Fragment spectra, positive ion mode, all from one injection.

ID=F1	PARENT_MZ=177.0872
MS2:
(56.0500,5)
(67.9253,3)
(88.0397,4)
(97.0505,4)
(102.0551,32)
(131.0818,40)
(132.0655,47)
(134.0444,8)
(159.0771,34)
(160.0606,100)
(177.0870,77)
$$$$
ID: Likely 2-[2-aminoethyl(carboxymethyl)amino]acetic acid, NCCN(CC(=O)O)CC(=O)O (C6H12N2O4, [M+H]+). Class: Carboxylic acids and derivatives. Confidence 0.71. tR 12.7 min. Collision energy 30.
Assigned peaks: 177.0870 C6H13N2O4+ precursor; 160.0606 C6H10NO4+; 159.0771 C6H11N2O3+; 134.0444 C4H8NO4+; 132.0655 C5H10NO3+; 131.0818 C5H11N2O2+; 102.0551 C4H8NO2+; 56.0500 C3H6N+
Structure candidates for C6H12N2O4 [M+H]+, most likely first: 2-[2-aminoethyl(carboxymethyl)amino]acetic acid, NCCN(CC(=O)O)CC(=O)O 0.71; Ethylenediaminediacetic acid, O=C(O)CNCCNCC(=O)O 0.04; not listed 0.25

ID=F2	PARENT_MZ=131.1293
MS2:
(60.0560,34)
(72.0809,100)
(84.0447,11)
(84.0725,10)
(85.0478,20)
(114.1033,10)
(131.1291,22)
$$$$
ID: [M+H]+ of C5H14N4; best candidate, uncertain: Agmatine, N=C(N)NCCCCN. Class: Organonitrogen compounds. Confidence 0.69. tR 12.7 min. Collision energy 30.
Assigned peaks: 131.1291 C5H15N4+ precursor; 114.1033 C5H12N3+; 72.0809 C4H10N+
Structure candidates for C5H14N4 [M+H]+, most likely first: Agmatine, N=C(N)NCCCCN 0.69; not listed 0.31

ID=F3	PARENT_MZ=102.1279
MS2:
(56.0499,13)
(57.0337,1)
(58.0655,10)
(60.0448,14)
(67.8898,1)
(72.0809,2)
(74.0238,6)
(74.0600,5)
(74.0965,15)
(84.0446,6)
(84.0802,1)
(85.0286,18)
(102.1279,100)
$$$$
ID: Ion formula C6H16N+; adduct and structure open. The spectrum may be mixed. tR 12.7 min. Collision energy 30.

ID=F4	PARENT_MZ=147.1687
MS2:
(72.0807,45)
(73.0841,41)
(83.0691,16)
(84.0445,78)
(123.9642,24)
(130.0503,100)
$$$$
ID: Ion formula C7H20N3+; adduct and structure open. The selected precursor is its M+1 isotope peak. The spectrum may be mixed. tR 12.7 min. Collision energy 30.

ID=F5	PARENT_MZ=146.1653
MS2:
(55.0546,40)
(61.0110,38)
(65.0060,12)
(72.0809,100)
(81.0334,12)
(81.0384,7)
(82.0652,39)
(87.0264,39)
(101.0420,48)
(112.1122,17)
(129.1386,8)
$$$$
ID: [M+H]+ of C7H19N3; best candidate, uncertain: spermidine, NCCCCNCCCN. Much of the strong signal is not assigned to this ion. The spectrum may be mixed. tR 12.7 min. Collision energy 30.

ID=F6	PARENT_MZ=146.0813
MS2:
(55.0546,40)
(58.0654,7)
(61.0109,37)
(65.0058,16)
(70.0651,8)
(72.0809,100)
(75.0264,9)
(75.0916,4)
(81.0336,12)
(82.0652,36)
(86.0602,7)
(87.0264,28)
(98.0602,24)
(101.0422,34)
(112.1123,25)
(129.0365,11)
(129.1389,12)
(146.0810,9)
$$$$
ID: Ion C6H12NO3+, likely [M+H]+ of C6H11NO3; structure open. Confidence 0.87. The spectrum may be mixed. tR 12.7 min. Collision energy 30.
Assigned peaks: 146.0810 C6H12NO3+ precursor; 98.0602 C5H8NO+; 86.0602 C4H8NO+; 82.0652 C5H8N+; 81.0336 C5H5O+; 72.0809 C4H10N+; 70.0651 C4H8N+; 58.0654 C3H8N+; 55.0546 C4H7+
Structure candidates for C6H11NO3 [M+H]+, most likely first: 2-formamido-3-methylbutanoic acid, CC(C)C(NC=O)C(=O)O 0.07; 3-amino-4-methyl-2-oxopentanoic acid, CC(C)C(N)C(=O)C(=O)O 0.05; N-Isobutyrylglycine, CC(C)C(=O)NCC(=O)O 0.04; not listed 0.84

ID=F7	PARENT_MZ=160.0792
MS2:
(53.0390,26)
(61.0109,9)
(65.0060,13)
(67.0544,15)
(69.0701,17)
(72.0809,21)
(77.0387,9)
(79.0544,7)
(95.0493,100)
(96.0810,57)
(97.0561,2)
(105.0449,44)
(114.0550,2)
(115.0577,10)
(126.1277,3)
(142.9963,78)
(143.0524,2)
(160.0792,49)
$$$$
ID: [M+H]+ of C7H13NOS; best candidate, uncertain: 6-methylsulfinylhexanenitrile, C[S+]([O-])CCCCCC#N. Confidence 0.52. tR 12.7 min. Collision energy 30.
Assigned peaks: 160.0792 C7H14NOS+ precursor; 115.0577 C6H11S+; 96.0810 C6H10N+; 95.0493 C6H7O+; 79.0544 C6H7+; 77.0387 C6H5+; 72.0809 C4H10N+; 69.0701 C5H9+; 67.0544 C5H7+; 65.0060 CH5OS+; 61.0109 C2H5S+; 53.0390 C4H5+
Structure candidates for C7H13NOS [M+H]+, most likely first: 6-methylsulfinylhexanenitrile, C[S+]([O-])CCCCCC#N 0.52; 6-(methylthio)hexanenitrile oxide, CSCCCCCC#[N+][O-] 0.07; not listed 0.41

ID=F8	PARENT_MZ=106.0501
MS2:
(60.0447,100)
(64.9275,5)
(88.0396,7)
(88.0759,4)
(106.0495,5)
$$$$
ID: [M+H]+ of C3H7NO3; best candidate, uncertain: SERINE, NC(CO)C(=O)O. Confidence 0.62. tR 12.7 min. Collision energy 30.
Assigned peaks: 106.0495 C3H8NO3+ precursor; 88.0396 C3H6NO2+; 60.0447 C2H6NO+
Structure candidates for C3H7NO3 [M+H]+, most likely first: SERINE, NC(CO)C(=O)O 0.62; not listed 0.38

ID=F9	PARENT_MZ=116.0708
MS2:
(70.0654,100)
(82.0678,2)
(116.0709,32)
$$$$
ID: Ion C5H10NO2+, likely [M+H]+ of C5H9NO2; structure open. Class: Carboxylic acids and derivatives. A better scan would help confirm this. Confidence 0.73. tR 12.8 min. Collision energy 30.
Assigned peaks: 116.0709 C5H10NO2+ precursor; 70.0654 C4H8N+
Structure candidates for C5H9NO2 [M+H]+, most likely first: Proline, O=C(O)C1CCCN1 0.32; not listed 0.68

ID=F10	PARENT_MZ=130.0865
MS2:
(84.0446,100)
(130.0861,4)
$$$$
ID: [M+H]+ of C6H11NO2; best candidate, uncertain: Pipecolic acid, O=C(O)C1CCCCN1. Class: Carboxylic acids and derivatives. Confidence 0.65. The spectrum may be mixed. tR 12.8 min. Collision energy 30.
Assigned peaks: 130.0861 C6H12NO2+ precursor; 84.0446 C4H6NO+
Structure candidates for C6H11NO2 [M+H]+, most likely first: Pipecolic acid, O=C(O)C1CCCCN1 0.65; not listed 0.35

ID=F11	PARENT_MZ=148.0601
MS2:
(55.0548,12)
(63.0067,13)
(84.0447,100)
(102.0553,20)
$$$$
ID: Best ion formula, uncertain: C5H10NO4+. Confidence 0.81. tR 12.8 min. Collision energy 30.
Assigned peaks: 102.0553 C4H8NO2+; 84.0447 C4H6NO+; 55.0548 C4H7+
Structure candidates for C5H9NO4 [M+H]+, most likely first: glutamic acid, NC(CCC(=O)O)C(=O)O 0.28; not listed 0.72

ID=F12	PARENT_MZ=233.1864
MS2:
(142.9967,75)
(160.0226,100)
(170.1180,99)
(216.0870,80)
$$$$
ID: Best ion formula, uncertain: C11H25N2O3+. Much of the strong signal is not assigned to this ion. The spectrum may be mixed. tR 12.8 min. Collision energy 30.

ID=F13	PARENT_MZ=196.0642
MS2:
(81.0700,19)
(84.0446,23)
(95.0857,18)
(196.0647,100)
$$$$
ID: Likely MES, O=S(=O)(O)CCN1CCOCC1 (C6H13NO4S, [M+H]+). A better scan would help confirm this. Confidence 0.88. The spectrum may be mixed. tR 12.8 min. Collision energy 30.
Assigned peaks: 196.0647 C6H14NO4S+ precursor; 84.0446 C4H6NO+; 81.0700 C6H9+
Structure candidates for C6H13NO4S [M+H]+, most likely first: MES, O=S(=O)(O)CCN1CCOCC1 0.88; not listed 0.12

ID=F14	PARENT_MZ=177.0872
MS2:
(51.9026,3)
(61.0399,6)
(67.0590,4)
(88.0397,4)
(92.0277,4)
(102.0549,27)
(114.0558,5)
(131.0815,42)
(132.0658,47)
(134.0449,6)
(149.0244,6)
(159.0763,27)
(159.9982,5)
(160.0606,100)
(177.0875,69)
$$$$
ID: Likely 2-[2-aminoethyl(carboxymethyl)amino]acetic acid, NCCN(CC(=O)O)CC(=O)O (C6H12N2O4, [M+H]+). Class: Carboxylic acids and derivatives. Confidence 0.70. tR 12.8 min. Collision energy 30.
Assigned peaks: 177.0875 C6H13N2O4+ precursor; 160.0606 C6H10NO4+; 159.0763 C6H11N2O3+; 134.0449 C4H8NO4+; 132.0658 C5H10NO3+; 131.0815 C5H11N2O2+; 114.0558 C5H8NO2+; 102.0549 C4H8NO2+; 88.0397 C3H6NO2+
Structure candidates for C6H12N2O4 [M+H]+, most likely first: 2-[2-aminoethyl(carboxymethyl)amino]acetic acid, NCCN(CC(=O)O)CC(=O)O 0.70; Ethylenediaminediacetic acid, O=C(O)CNCCNCC(=O)O 0.04; not listed 0.26

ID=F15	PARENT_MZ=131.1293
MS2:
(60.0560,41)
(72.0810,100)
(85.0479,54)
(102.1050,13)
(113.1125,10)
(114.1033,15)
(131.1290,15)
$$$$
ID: [M+H]+ of C5H14N4; best candidate, uncertain: Agmatine, N=C(N)NCCCCN. Confidence 0.69. tR 12.8 min. Collision energy 30.
Assigned peaks: 131.1290 C5H15N4+ precursor; 114.1033 C5H12N3+; 72.0810 C4H10N+
Structure candidates for C5H14N4 [M+H]+, most likely first: Agmatine, N=C(N)NCCCCN 0.69; not listed 0.31

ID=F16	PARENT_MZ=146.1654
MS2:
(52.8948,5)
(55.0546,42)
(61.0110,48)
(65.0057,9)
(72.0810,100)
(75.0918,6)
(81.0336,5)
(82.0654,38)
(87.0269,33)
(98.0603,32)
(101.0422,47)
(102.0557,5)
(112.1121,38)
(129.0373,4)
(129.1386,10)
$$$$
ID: [M+H]+ of C7H19N3; best candidate, uncertain: spermidine, NCCCCNCCCN. Much of the strong signal is not assigned to this ion. The spectrum may be mixed. tR 12.8 min. Collision energy 30.

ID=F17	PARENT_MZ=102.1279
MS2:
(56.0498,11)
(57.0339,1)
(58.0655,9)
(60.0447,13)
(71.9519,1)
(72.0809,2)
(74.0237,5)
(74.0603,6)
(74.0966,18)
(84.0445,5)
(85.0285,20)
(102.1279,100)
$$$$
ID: Ion formula C6H16N+; adduct and structure open. The spectrum may be mixed. tR 12.8 min. Collision energy 30.

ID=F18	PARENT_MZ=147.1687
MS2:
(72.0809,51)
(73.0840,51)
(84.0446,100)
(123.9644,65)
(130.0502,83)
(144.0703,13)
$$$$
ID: Ion formula C7H20N3+; adduct and structure open. The selected precursor is its M+1 isotope peak. The spectrum may be mixed. tR 12.8 min. Collision energy 30.

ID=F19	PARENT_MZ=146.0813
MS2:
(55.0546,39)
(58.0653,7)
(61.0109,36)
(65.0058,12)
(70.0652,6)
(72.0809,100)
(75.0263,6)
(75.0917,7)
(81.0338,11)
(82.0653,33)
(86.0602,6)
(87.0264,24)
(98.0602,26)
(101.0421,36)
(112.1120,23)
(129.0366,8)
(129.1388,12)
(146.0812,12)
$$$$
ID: Ion C6H12NO3+, likely [M+H]+ of C6H11NO3; structure open. Class: Carboxylic acids and derivatives. Confidence 0.88. The spectrum may be mixed. tR 12.8 min. Collision energy 30.
Assigned peaks: 146.0812 C6H12NO3+ precursor; 98.0602 C5H8NO+; 86.0602 C4H8NO+; 82.0653 C5H8N+; 81.0338 C5H5O+; 72.0809 C4H10N+; 70.0652 C4H8N+; 58.0653 C3H8N+; 55.0546 C4H7+
Structure candidates for C6H11NO3 [M+H]+, most likely first: 2-formamido-3-methylbutanoic acid, CC(C)C(NC=O)C(=O)O 0.07; 3-amino-4-methyl-2-oxopentanoic acid, CC(C)C(N)C(=O)C(=O)O 0.05; N-Isobutyrylglycine, CC(C)C(=O)NCC(=O)O 0.04; not listed 0.84

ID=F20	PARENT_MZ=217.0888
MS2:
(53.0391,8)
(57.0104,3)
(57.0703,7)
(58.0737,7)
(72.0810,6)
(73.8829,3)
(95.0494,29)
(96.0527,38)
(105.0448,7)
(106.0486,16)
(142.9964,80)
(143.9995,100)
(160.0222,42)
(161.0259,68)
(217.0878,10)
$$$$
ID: Probably not a sample metabolite as such: magnesium adduct ion, MgC4H16N3O4Na+. Confidence 0.55. tR 12.8 min. Collision energy 30.

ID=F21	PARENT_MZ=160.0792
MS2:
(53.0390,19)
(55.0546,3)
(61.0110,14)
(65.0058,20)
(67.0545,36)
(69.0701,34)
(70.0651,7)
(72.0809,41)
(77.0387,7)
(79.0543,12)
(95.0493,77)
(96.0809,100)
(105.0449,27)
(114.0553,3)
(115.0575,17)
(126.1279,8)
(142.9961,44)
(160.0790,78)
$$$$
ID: [M+H]+ of C7H13NOS; best candidate, uncertain: 6-methylsulfinylhexanenitrile, C[S+]([O-])CCCCCC#N. Confidence 0.51. tR 12.8 min. Collision energy 30.
Assigned peaks: 160.0790 C7H14NOS+ precursor; 115.0575 C6H11S+; 96.0809 C6H10N+; 95.0493 C6H7O+; 79.0543 C6H7+; 77.0387 C6H5+; 72.0809 C4H10N+; 70.0651 C4H8N+; 69.0701 C5H9+; 67.0545 C5H7+; 65.0058 CH5OS+; 61.0110 C2H5S+; 53.0390 C4H5+
Structure candidates for C7H13NOS [M+H]+, most likely first: 6-methylsulfinylhexanenitrile, C[S+]([O-])CCCCCC#N 0.51; 6-(methylthio)hexanenitrile oxide, CSCCCCCC#[N+][O-] 0.07; not listed 0.42

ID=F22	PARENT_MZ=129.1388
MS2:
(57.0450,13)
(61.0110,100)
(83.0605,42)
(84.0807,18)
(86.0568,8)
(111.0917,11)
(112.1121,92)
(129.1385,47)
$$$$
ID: Ion formula C7H17N2+; adduct and structure open. A better scan would help confirm this. The spectrum may be mixed. tR 12.8 min. Collision energy 30.

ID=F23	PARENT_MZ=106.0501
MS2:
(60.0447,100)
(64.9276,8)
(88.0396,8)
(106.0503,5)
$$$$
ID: [M+H]+ of C3H7NO3; best candidate, uncertain: SERINE, NC(CO)C(=O)O. Confidence 0.62. tR 12.8 min. Collision energy 30.
Assigned peaks: 106.0503 C3H8NO3+ precursor; 88.0396 C3H6NO2+; 60.0447 C2H6NO+
Structure candidates for C3H7NO3 [M+H]+, most likely first: SERINE, NC(CO)C(=O)O 0.62; not listed 0.38

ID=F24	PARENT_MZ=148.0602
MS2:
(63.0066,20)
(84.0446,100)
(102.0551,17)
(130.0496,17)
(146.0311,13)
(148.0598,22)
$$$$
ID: Likely glutamic acid, NC(CCC(=O)O)C(=O)O (C5H9NO4, [M+H]+). Class: Carboxylic acids and derivatives. A better scan would help confirm this. Confidence 0.82. tR 12.8 min. Collision energy 30.
Assigned peaks: 148.0598 C5H10NO4+ precursor; 130.0496 C5H8NO3+; 102.0551 C4H8NO2+; 84.0446 C4H6NO+
Structure candidates for C5H9NO4 [M+H]+, most likely first: glutamic acid, NC(CCC(=O)O)C(=O)O 0.82; not listed 0.18

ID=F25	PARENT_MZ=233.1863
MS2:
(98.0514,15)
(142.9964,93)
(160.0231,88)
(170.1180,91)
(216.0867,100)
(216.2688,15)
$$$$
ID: Best ion formula, uncertain: C11H25N2O3+. Much of the strong signal is not assigned to this ion. tR 12.8 min. Collision energy 30.

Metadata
Species: Arabidopsis thaliana
MS platform: Thermo Q Exactive HF hybrid Orbitrap
Sample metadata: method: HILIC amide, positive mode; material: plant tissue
Title: Arabidopsis Nit1 knockout metabolomics
